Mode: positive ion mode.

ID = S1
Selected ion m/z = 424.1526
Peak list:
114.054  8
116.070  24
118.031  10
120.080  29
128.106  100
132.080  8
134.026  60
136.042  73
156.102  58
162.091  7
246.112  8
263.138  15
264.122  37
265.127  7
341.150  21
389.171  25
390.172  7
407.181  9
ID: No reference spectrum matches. Candidate ion formulas, none certain: C19H26N3O6S+, score 0.11. By mass alone: 116.070 C5H10NO2+. It comes off at 4.1 min.

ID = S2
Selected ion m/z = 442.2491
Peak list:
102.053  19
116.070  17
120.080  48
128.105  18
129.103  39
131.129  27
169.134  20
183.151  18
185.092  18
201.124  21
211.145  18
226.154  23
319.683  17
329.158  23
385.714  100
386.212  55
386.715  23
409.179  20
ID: Ion formula probably C21H36N3O7+. This spectrum alone may not be enough to confirm it. It comes off at 4.1 min.
Fragment ions: 102.053: C4H8NO2+; 116.070: C5H10NO2+; 120.080: C8H10N+; 128.105: C7H14NO+; 129.103: C6H13N2O+; 169.134: C9H17N2O+; 185.092: C8H13N2O3+; 226.154: C11H20N3O2+; 329.158: C16H25O7+; 386.212: C19H32NO7+

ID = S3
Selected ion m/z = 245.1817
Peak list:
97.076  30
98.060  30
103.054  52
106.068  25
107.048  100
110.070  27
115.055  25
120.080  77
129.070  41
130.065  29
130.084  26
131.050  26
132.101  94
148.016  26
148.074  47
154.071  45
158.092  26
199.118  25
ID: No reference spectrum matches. Candidate ion formulas, none certain: C12H25N2O3+, score 0.10. By mass alone: 97.076 C5H9N2+. It comes off at 4.1 min.

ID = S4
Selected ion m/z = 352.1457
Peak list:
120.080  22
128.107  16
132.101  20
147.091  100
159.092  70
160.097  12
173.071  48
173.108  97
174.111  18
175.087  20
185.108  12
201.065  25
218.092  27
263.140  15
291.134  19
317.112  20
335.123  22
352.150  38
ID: [M+H]+ of C16H21N3O6; best candidate, uncertain: Cc1cc2nc(C(N)=O)c(=O)n(CC(O)C(O)C(O)CO)c2cc1C. It comes off at 4.1 min.
Candidates for C16H21N3O6 [M+H]+, with the chance of each: Cc1cc2nc(C(N)=O)c(=O)n(CC(O)C(O)C(O)CO)c2cc1C (60%); Cc1ccc2nc(C(N)=O)c(=O)n(CC(O)C(O)C(O)CO)c2c1C (8%); none of these (32%)
Fragment ions: 120.080: C8H10N+; 128.107: C7H14NO+; 132.101: C6H14NO2+; 147.091: C9H11N2+; 159.092: C10H11N2+; 173.071: C10H9N2O+; 173.108: C11H13N2+; 175.087: C10H11N2O+; 185.108: C12H13N2+; 201.065: C11H9N2O2+; 218.092: C11H12N3O2+; 263.140: C14H19N2O3+; 291.134: C15H19N2O4+; 317.112: C16H17N2O5+; 335.123: C16H19N2O6+; 352.150: precursor

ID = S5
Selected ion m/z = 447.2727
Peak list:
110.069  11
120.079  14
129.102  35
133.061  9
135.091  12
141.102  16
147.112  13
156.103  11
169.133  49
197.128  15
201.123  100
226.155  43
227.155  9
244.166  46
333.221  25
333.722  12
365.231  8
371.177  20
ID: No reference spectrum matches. Candidate ion formulas, none certain: C27H35N4O2+, score 0.17. It comes off at 4.1 min.

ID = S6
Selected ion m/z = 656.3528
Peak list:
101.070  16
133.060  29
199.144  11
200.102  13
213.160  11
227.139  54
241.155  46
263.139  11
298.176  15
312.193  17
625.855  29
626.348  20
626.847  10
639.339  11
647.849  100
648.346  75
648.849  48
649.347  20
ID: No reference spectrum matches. No formula scored well. Precursor loses CH2O to 626.348. By mass alone: 101.070 C4H9N2O+. It comes off at 4.2 min.

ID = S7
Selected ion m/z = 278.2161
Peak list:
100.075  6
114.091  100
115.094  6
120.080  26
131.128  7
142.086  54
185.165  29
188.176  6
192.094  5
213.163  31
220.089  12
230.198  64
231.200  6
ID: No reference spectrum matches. Candidate ion formulas, none certain: C11H28N5O3+, score 0.10. By mass alone: 131.128 C5H15N4+. It comes off at 4.2 min.

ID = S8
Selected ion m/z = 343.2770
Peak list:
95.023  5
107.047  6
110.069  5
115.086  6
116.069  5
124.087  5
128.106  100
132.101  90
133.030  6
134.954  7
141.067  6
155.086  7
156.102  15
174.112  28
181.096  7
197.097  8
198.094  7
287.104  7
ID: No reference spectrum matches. No formula scored well. By mass alone: 116.069 C5H10NO2+, 115.086 C5H11N2O+. It comes off at 4.2 min.

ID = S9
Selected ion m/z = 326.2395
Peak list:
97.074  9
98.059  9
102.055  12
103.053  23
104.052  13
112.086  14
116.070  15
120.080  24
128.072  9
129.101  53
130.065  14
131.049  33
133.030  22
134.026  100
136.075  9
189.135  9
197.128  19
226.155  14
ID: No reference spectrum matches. No formula scored well. By mass alone: 116.070 C5H10NO2+, 102.055 C4H8NO2+. It comes off at 4.2 min.

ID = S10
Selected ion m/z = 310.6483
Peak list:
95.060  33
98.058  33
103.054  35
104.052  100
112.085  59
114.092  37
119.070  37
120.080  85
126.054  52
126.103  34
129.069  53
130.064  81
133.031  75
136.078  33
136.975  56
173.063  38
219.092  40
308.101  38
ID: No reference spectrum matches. No formula scored well. By mass alone: 95.060 C5H7N2+. It comes off at 4.3 min.

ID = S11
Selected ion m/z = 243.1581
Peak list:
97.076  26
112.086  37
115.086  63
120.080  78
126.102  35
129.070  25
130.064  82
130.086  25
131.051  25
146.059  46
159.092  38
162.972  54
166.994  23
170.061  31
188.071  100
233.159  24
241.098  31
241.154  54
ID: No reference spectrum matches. No formula scored well. It comes off at 4.4 min.

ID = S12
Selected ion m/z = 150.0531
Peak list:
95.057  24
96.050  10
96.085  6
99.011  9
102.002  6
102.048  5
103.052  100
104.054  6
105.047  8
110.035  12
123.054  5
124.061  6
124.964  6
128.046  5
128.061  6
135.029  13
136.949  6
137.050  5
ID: Ion formula probably C8H8NO2+. Some main peaks are unassigned, so the spectrum may be mixed. It comes off at 4.4 min.

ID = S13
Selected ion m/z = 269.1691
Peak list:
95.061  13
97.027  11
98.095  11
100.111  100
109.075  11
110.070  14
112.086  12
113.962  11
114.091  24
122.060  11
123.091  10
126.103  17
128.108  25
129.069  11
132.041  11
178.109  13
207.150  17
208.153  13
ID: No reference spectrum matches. No formula scored well. By mass alone: 128.108 C7H14NO+, 100.111 C6H14N+, 98.095 C6H12N+, 95.061 C5H7N2+. It comes off at 4.4 min.

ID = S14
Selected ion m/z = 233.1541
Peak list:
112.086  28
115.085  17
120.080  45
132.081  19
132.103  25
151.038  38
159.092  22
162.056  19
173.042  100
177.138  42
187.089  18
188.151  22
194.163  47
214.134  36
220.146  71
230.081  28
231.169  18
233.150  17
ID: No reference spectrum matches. No formula scored well. It comes off at 4.5 min.

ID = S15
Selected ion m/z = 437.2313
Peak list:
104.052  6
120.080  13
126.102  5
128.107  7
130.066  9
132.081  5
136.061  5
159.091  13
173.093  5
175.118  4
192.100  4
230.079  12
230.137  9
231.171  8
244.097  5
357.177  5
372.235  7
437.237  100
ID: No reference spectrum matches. No formula scored well. It comes off at 4.5 min.

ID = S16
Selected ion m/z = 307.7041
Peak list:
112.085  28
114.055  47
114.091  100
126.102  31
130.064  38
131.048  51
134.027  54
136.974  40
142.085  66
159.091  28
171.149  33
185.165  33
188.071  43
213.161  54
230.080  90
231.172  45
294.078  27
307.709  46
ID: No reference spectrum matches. No formula scored well. It comes off at 4.5 min.

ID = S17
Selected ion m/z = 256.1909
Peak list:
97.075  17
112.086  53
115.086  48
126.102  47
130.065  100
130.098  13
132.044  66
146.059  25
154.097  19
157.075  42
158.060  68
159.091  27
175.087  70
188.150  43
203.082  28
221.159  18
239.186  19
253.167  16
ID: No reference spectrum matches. No formula scored well. It comes off at 4.5 min.

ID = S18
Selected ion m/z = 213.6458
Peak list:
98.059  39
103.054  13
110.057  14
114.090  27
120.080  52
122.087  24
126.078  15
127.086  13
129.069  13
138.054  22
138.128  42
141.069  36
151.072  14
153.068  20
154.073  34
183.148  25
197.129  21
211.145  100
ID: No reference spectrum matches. No formula scored well. It comes off at 4.5 min.

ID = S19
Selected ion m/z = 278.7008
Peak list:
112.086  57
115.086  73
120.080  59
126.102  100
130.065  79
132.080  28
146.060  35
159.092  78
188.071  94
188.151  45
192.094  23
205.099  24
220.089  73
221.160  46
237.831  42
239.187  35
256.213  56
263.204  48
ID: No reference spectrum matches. No formula scored well. It comes off at 4.6 min.

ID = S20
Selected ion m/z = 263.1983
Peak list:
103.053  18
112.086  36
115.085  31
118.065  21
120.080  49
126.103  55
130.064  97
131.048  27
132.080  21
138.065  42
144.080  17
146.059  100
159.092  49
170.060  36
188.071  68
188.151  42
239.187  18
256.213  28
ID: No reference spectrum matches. No formula scored well. By mass alone: 115.085 C5H11N2O+. It comes off at 4.7 min.

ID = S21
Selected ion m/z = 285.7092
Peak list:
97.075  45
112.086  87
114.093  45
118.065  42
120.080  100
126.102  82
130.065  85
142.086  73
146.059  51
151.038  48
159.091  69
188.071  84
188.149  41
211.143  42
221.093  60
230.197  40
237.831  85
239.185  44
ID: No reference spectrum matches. No formula scored well. It comes off at 4.7 min.

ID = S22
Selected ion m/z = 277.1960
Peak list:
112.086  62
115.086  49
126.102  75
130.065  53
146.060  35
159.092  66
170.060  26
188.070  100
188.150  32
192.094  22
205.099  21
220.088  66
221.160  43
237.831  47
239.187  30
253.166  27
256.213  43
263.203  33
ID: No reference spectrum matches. No formula scored well. By mass alone: 115.086 C5H11N2O+. It comes off at 4.7 min.

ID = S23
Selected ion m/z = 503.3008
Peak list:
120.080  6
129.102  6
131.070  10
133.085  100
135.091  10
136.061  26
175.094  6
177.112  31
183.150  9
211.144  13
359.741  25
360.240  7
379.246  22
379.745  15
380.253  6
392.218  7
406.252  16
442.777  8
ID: Likely undecaethylene glycol, OCCOCCOCCOCCOCCOCCOCCOCCOCCOCCOCCO (C22H46O12, [M+H]+). A better scan would help confirm this. It comes off at 4.8 min.
Candidates for C22H46O12 [M+H]+, with the chance of each: undecaethylene glycol, OCCOCCOCCOCCOCCOCCOCCOCCOCCOCCOCCO (78%); none of these (22%)
Fragment ions: 131.070: C6H11O3+; 133.085: C6H13O3+ from *CCOCCOCCO; 175.094: C8H15O4+; 177.112: C8H17O4+ from *CCOCCOCCOCCO; 211.144: C16H19+

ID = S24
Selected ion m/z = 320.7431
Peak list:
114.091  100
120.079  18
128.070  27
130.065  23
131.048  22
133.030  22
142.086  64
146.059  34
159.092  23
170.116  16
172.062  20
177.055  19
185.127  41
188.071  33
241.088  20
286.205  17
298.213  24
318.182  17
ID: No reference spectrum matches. No formula scored well. It comes off at 4.8 min.

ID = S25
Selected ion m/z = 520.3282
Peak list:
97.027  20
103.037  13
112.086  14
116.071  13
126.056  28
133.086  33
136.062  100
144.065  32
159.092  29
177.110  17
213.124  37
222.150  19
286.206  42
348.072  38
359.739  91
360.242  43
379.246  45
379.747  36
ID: Ion formula probably C22H50NO12+. A better scan would help confirm this. It comes off at 4.9 min.

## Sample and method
Organism: Photorhabdus or Xenorhabdus
MS platform: impact
Preparation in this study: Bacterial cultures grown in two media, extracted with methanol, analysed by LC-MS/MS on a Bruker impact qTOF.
Extract: methanol
Method: Bruker impact qTOF LC-MS/MS
Material: bacterial culture extract
Project: PhotoXeno Thai screen
Keywords: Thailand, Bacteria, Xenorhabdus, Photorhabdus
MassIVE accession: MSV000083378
